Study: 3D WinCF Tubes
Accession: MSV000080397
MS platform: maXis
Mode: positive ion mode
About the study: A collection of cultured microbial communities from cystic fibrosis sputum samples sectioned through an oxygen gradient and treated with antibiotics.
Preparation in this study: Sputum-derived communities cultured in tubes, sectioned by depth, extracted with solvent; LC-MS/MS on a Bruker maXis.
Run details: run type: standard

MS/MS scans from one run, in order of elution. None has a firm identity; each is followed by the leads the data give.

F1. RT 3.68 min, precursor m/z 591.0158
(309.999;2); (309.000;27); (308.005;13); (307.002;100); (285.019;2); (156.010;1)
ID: Ion formula C20H18Cl2N8NaO4S2+; adduct and structure open.

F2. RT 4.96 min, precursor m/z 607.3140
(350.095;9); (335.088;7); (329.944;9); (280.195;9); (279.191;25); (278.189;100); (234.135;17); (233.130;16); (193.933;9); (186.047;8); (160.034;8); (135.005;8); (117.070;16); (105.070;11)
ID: Fragments with one fitting formula: 117.070 C9H9+, 105.070 C8H9+.

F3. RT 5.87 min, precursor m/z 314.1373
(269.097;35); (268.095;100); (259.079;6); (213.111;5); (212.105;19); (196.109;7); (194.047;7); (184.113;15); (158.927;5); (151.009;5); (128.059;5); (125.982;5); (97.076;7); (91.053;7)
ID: Likely Coumarin 314, CCOC(=O)c1cc2cc3c4c(c2oc1=O)CCCN4CCC3 (C18H19NO4, [M+H]+). Likely class: Coumarins and derivatives. This scan alone may not settle the call. (p = 0.82).
Candidates for C18H19NO4 [M+H]+, with the chance of each: Coumarin 314, CCOC(=O)c1cc2cc3c4c(c2oc1=O)CCCN4CCC3 82%; not listed 18%
Peak assignments: 91.053 C7H7+ benzyl/tropylium; 125.982 C4NO4+; 184.113 C13H14N+; 212.105 C14H14NO+; 268.095 C16H14NO3+ (loss of C2H6O)

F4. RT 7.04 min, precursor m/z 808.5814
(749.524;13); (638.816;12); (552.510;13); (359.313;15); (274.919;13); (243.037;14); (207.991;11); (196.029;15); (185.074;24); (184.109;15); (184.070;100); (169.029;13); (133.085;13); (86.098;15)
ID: Ion formula probably C46H83NO8P+.
